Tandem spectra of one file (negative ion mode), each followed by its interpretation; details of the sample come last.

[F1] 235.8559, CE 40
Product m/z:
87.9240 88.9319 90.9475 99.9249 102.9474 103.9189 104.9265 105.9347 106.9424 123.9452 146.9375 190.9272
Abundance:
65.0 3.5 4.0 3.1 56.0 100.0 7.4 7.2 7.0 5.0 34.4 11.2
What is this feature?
Reads as inorganic or metal-containing ion. The spectrum may be mixed. RT = 1.2 min

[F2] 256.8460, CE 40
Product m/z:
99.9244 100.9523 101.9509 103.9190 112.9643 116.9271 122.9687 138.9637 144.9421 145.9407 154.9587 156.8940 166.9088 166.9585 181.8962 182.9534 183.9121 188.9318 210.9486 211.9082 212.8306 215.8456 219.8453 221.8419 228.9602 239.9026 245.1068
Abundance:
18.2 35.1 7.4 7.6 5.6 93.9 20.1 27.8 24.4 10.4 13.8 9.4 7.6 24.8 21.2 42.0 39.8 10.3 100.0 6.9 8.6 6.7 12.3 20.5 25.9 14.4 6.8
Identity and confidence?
Reads as inorganic or metal-containing ion. The spectrum may be mixed. RT = 1.3 min

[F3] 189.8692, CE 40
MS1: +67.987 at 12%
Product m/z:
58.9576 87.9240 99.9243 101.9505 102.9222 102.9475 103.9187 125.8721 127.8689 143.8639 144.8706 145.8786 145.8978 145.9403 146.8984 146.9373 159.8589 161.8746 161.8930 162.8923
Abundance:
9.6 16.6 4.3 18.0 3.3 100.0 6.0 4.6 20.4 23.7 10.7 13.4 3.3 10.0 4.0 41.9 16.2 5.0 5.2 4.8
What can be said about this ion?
Reads as inorganic or metal-containing ion. RT = 1.3 min

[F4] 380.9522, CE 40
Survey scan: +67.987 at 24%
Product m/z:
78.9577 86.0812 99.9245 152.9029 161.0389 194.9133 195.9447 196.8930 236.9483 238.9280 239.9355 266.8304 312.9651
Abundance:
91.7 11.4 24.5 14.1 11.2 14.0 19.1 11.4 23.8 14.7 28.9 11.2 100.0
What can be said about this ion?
Reads as inorganic or metal-containing ion. RT = 1.3 min

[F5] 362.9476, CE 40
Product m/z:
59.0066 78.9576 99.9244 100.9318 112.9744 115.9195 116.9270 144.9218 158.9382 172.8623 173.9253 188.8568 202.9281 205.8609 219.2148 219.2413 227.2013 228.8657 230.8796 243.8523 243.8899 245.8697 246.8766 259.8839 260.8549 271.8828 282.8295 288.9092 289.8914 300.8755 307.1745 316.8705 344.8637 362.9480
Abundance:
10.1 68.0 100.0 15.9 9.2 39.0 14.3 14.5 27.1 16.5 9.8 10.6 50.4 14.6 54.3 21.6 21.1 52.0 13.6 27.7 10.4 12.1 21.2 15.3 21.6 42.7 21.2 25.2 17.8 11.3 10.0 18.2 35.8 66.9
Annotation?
Reads as inorganic or metal-containing ion. The spectrum may be mixed. RT = 1.3 min

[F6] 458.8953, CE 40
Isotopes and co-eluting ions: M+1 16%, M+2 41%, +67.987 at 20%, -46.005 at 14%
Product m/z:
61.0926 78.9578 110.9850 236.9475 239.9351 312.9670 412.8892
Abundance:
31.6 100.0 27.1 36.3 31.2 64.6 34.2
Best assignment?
Reads as inorganic or metal-containing ion. RT = 1.3 min

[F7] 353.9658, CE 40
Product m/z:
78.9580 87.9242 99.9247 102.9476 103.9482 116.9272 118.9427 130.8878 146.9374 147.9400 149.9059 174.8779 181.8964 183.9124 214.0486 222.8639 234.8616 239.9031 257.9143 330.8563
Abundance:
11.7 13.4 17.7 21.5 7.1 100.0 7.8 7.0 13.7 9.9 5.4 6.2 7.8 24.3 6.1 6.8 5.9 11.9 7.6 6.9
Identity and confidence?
Reads as inorganic or metal-containing ion. The spectrum may be mixed. RT = 1.3 min

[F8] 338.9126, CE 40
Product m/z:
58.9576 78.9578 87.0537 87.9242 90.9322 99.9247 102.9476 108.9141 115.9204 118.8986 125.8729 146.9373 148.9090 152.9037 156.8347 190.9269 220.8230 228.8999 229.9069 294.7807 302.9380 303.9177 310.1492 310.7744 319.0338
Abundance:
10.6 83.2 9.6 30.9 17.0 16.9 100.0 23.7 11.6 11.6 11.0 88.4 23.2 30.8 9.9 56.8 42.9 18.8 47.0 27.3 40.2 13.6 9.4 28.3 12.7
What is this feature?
Reads as inorganic or metal-containing ion. The spectrum may be mixed. RT = 1.3 min

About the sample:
Source: Edwardsiella tarda
Instrument: Agilent 6470A
Sample: strain: ATCC 15947; material: Bacterial cells; medium: M9 minimal medium; treatment: control (no arginine); time: 5 h; chromatography: Normal phase; Agilent ZORBAX Eclipse Plus C18 (100 x 2.1 mm, 3.5 µm)
Study: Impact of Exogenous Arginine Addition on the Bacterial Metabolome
